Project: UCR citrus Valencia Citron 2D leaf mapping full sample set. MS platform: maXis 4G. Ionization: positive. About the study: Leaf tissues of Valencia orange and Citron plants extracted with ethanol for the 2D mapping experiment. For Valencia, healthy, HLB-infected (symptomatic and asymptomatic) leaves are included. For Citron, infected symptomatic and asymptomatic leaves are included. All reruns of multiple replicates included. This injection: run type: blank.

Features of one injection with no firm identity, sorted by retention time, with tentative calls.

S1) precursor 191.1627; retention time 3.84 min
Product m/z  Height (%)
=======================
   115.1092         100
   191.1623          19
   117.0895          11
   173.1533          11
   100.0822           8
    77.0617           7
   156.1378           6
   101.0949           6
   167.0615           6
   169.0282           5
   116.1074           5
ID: Ion formula C10H23O3+; adduct and structure open. A better scan would help confirm this. Much of the strong signal is not assigned to this ion.

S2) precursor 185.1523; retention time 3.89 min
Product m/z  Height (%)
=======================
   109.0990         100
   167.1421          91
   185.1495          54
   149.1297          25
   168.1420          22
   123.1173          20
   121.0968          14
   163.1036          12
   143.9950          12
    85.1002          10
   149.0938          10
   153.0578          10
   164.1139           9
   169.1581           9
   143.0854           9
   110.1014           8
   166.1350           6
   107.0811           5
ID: Mass differences fit H2O to 167.1421, 2 H2O to 149.1297. Small ions: 123.1173 C9H15+, 85.1002 C6H13+.

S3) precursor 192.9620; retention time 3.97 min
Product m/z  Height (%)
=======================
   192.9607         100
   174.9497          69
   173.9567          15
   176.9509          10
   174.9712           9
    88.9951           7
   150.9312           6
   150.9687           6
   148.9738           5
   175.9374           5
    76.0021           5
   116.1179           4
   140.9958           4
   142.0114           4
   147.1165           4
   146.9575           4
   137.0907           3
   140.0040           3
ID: Likely inorganic or metal-containing ion. A better scan would help confirm this.

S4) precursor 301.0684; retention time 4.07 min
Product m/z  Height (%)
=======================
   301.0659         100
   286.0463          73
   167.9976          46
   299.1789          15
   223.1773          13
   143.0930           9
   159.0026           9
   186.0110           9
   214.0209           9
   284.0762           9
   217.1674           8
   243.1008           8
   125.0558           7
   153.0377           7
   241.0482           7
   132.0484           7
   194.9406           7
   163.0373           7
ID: Best ion formula, uncertain: C14H14NaO6+.

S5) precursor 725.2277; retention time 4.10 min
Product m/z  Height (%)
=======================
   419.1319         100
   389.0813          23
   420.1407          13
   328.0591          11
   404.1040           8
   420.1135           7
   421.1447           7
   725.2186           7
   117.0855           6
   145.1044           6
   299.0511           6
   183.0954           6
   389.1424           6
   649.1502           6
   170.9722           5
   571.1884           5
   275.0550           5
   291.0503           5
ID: Likely formula C33H40O18 ([M+H]+, ion C33H41O18+).
Peak assignments: 725.2186 = C33H41O18+ (precursor); 571.1884 = C22H35O17+; 421.1447 = C21H25O9+; 419.1319 = C21H23O9+; 389.1424 = C17H25O10+; 291.0503 = C14H11O7+; 275.0550 = C14H11O6+
Structure candidates for C33H40O18 [M+H]+, most likely first: 15% Natsudaidain 3-(4-O-3-hydroxy-3-methylglutaroylglucoside), COc1ccc(-c2oc3c(OC)c(OC)c(OC)c(OC)c3c(=O)c2OC2OC(CO)C(OC(=O)CC(C)(O)CC(=O)O)C(O)C2O)cc1OC; 12% COc1ccc(-c2oc3c(OC)c(OC)c(OC)c(OC)c3c(=O)c2OC2OC(COC(=O)CC(C)(O)CC(=O)O)C(O)C(O)C2O)cc1OC; 73% none of these

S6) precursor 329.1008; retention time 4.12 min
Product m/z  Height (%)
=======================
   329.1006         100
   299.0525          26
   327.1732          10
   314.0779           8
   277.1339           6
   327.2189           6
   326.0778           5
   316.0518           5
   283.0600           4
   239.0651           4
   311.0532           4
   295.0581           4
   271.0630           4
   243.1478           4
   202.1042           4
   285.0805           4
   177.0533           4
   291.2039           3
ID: Likely formula C18H16O6 ([M+H]+, ion C18H17O6+).

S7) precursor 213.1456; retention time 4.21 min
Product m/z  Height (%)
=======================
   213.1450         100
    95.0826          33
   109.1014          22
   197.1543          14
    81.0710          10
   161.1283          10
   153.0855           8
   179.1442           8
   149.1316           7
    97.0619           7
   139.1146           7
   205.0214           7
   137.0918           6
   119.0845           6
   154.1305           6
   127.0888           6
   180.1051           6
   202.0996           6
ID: Not annotated.

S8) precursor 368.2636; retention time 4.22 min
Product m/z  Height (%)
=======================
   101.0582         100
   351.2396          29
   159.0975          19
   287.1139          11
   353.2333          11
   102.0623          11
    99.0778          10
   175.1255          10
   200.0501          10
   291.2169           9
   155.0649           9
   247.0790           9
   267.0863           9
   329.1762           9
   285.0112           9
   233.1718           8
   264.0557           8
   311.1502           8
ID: Best ion formula, uncertain: C17H38NO7+.
Peak assignments: 351.2396 = C17H35O7+; 291.2169 = C15H31O5+; 101.0582 = C5H9O2+

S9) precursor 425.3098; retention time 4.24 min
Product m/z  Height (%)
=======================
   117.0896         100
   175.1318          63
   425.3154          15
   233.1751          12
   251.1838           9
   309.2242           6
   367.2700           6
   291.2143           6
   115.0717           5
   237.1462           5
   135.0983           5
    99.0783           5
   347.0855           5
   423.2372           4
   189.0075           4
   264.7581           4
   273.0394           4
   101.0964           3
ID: [M+H]+ of C21H44O8; best candidate, uncertain: PPG (7), CC(O)COC(C)COC(C)COC(C)COC(C)COC(C)COC(C)CO. Class: Organooxygen compounds.
Peak assignments: 367.2700 = C18H39O7+; 309.2242 = C15H33O6+; 291.2143 = C15H31O5+; 251.1838 = C12H27O5+; 233.1751 = C12H25O4+; 175.1318 = C9H19O3+; 117.0896 = C6H13O2+
Structure candidates for C21H44O8 [M+H]+, most likely first: 65% PPG (7), CC(O)COC(C)COC(C)COC(C)COC(C)COC(C)COC(C)CO; 7% CC(O)COCC(C)OCC(C)OCC(C)OCC(C)OCC(C)OCC(C)O; 6% OCCCOCCCOCCCOCCCOCCCOCCCOCCCO; 22% none of these

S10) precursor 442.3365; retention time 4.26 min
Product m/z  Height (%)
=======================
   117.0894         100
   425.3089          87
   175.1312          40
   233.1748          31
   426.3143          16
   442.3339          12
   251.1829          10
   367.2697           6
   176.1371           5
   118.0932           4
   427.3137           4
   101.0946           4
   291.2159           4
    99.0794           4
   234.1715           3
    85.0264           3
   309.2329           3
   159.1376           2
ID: Tentatively PPG (7), CC(O)COC(C)COC(C)COC(C)COC(C)COC(C)COC(C)CO or a related isomer (C21H44O8, [M+NH4]+).
Peak assignments: 442.3339 = C21H48NO8+ (precursor); 425.3089 = C21H45O8+; 367.2697 = C18H39O7+; 251.1829 = C12H27O5+; 233.1748 = C12H25O4+; 175.1312 = C9H19O3+; 117.0894 = C6H13O2+; 101.0946 = C6H13O+
Structure candidates for C21H44O8 [M+NH4]+, most likely first: 23% PPG (7), CC(O)COC(C)COC(C)COC(C)COC(C)COC(C)COC(C)CO; 10% OCCCOCCCOCCCOCCCOCCCOCCCOCCCO; 5% CC(O)COCC(C)OCC(C)OCC(C)OCC(C)OCC(C)OCC(C)O; 62% none of these

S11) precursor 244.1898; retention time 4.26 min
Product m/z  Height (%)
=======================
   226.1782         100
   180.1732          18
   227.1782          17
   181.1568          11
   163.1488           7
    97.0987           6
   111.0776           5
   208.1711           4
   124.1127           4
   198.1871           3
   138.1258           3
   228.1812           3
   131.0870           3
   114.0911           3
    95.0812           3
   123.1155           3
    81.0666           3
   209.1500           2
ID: Likely formula C13H25NO3 ([M+H]+, ion C13H26NO3+). A better scan would help confirm this.
Peak assignments: 226.1782 = C13H24NO2+; 181.1568 = C12H21O+; 180.1732 = C12H22N+; 163.1488 = C12H19+

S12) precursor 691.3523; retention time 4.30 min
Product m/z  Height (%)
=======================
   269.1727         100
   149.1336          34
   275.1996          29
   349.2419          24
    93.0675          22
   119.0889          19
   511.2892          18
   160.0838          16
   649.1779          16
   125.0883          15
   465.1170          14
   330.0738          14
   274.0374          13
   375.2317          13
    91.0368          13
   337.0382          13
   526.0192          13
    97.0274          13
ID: Mass differences fit C6H12O6 to 511.2892.

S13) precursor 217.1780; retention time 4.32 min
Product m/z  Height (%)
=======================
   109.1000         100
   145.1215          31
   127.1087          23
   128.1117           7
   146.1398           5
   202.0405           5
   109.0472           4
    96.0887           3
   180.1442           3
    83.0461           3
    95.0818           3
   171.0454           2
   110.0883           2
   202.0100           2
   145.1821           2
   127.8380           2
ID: Likely formula C12H24O3 ([M+H]+, ion C12H25O3+). A better scan would help confirm this.
Peak assignments: 145.1215 = C8H17O2+; 109.1000 = C8H13+
Structure candidates for C12H24O3 [M+H]+, most likely first: 4% 1-hydroxybutan-2-yl octanoate, CCCCCCCC(=O)OC(CC)CO; 4% 3-hydroxybutyl octanoate, CCCCCCCC(=O)OCCC(C)O; 4% 3-hydroxybutan-2-yl octanoate, CCCCCCCC(=O)OC(C)C(C)O; 3% 2-hydroxybutyl octanoate, CCCCCCCC(=O)OCC(O)CC; 85% none of these

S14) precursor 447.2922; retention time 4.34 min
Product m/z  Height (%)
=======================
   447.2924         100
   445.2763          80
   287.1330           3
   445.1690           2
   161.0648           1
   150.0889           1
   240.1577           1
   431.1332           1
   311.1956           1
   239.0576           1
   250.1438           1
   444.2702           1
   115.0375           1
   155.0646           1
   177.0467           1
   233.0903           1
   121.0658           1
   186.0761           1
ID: Best ion formula, uncertain: C21H44NaO8+. Another ion of the same compound would help confirm this.

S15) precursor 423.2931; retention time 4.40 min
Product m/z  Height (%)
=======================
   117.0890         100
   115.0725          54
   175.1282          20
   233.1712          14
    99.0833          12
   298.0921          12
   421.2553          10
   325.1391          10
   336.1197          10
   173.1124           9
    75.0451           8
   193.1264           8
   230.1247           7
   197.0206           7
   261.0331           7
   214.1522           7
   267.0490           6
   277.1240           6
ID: Best ion formula, uncertain: C21H43O8+. A better scan would help confirm this. Much of the strong signal is not assigned to this ion.

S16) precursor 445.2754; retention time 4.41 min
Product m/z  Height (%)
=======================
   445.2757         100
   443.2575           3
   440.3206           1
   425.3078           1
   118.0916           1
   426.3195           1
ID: Best ion formula, uncertain: C21H42NaO8+. Another ion of the same compound would help confirm this.

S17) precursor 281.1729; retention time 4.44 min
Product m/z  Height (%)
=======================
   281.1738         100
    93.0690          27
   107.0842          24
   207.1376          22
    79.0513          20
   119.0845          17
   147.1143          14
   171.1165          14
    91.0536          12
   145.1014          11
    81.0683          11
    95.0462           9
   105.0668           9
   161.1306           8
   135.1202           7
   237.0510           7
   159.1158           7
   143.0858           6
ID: Best ion formula, uncertain: C16H25O4+.
Peak assignments: 281.1738 = C16H25O4+ (precursor); 207.1376 = C13H19O2+; 171.1165 = C13H15+; 159.1158 = C12H15+; 145.1014 = C11H13+; 143.0858 = C11H11+; 119.0845 = C9H11+; 107.0842 = C8H11+; 93.0690 = C7H9+; 91.0536 = C7H7+; 81.0683 = C6H9+
Structure candidates for C16H24O4 [M+H]+, most likely first: 10% CC1CCCC=CC2CC(O)CC2C(O)C=CC(=O)O1; 90% none of these

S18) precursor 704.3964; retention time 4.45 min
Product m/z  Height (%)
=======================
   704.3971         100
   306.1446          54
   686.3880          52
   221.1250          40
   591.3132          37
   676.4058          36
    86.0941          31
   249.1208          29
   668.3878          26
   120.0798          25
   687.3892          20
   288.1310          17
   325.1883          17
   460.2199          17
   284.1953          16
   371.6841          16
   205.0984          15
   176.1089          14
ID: Likely formula C34H53N7O9 ([M+H]+, ion C34H54N7O9+). A better scan would help confirm this.
Peak assignments: 704.3971 = C34H54N7O9+ (precursor); 686.3880 = C34H52N7O8+; 676.4058 = C33H54N7O8+; 460.2199 = C22H30N5O6+; 284.1953 = C14H26N3O3+; 120.0798 = C8H10N+

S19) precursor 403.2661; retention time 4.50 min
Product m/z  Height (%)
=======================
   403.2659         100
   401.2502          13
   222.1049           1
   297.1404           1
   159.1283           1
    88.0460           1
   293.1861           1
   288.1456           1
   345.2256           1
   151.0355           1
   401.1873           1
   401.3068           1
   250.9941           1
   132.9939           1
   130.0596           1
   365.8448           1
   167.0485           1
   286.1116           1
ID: Best ion formula, uncertain: C19H40NaO7+. Another ion of the same compound would help confirm this.

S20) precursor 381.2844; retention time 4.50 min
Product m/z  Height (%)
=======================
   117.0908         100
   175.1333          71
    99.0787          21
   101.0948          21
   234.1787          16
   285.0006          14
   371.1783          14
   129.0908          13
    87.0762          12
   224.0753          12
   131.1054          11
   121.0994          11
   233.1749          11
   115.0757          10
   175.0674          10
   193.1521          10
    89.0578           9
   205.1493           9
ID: Best ion formula, uncertain: C19H41O7+.
Peak assignments: 233.1749 = C12H25O4+; 175.1333 = C9H19O3+; 131.1054 = C7H15O2+; 129.0908 = C7H13O2+; 117.0908 = C6H13O2+; 115.0757 = C6H11O2+; 101.0948 = C6H13O+
Structure candidates for C19H40O7 [M+H]+, most likely first: 20% COCC(C)OCC(C)OCC(C)OCC(C)OCC(C)OCC(C)O; 9% COC(C)COC(C)COC(C)COC(C)COC(C)COC(C)CO; 4% COCCCOCCCOCCCOCCCOCCCOCCCO; 67% none of these

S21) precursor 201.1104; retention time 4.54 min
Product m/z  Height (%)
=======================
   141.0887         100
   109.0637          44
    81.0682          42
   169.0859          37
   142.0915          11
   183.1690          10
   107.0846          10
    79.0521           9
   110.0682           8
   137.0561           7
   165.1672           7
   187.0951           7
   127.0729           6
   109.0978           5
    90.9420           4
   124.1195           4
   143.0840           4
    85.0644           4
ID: Ion formula C10H17O4+; adduct and structure open. A better scan would help confirm this. Much of the strong signal is not assigned to this ion.

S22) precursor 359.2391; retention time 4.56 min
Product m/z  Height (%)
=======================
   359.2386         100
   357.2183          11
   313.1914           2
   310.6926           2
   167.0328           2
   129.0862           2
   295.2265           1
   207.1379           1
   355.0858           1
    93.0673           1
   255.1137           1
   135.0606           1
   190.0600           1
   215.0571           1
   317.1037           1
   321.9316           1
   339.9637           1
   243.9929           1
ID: Best ion formula, uncertain: C17H36NaO6+. Another ion of the same compound would help confirm this.

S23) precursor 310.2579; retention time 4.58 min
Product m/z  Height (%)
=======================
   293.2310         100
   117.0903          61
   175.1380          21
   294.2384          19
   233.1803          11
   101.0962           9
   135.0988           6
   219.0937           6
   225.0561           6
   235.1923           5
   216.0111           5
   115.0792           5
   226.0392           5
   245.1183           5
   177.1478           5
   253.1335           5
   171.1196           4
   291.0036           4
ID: Best ion formula, uncertain: C15H36NO5+. Another ion of the same compound would help confirm this.
Peak assignments: 293.2310 = C15H33O5+; 177.1478 = C9H21O3+; 117.0903 = C6H13O2+; 101.0962 = C6H13O+

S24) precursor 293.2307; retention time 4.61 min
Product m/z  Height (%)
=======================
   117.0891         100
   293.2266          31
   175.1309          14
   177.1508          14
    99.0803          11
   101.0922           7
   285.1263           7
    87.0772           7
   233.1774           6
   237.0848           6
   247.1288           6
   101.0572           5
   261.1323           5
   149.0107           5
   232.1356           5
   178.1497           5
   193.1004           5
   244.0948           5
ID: Ion formula C15H33O5+; adduct and structure open. A better scan would help confirm this. Much of the strong signal is not assigned to this ion.

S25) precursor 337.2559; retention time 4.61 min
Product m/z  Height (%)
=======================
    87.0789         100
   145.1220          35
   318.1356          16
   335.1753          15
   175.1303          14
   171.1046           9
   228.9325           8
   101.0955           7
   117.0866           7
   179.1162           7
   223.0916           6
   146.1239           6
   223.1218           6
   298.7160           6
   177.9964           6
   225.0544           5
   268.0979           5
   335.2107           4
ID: Likely formula C17H36O6 ([M+H]+, ion C17H37O6+). A better scan would help confirm this.
Peak assignments: 145.1220 = C8H17O2+; 101.0955 = C6H13O+; 87.0789 = C5H11O+
Structure candidates for C17H36O6 [M+H]+, most likely first: 24% CCOC(C)COC(C)COC(C)COC(C)COC(C)CO; 9% CCOCC(C)OCC(C)OCC(C)OCC(C)OCC(C)O; 67% none of these
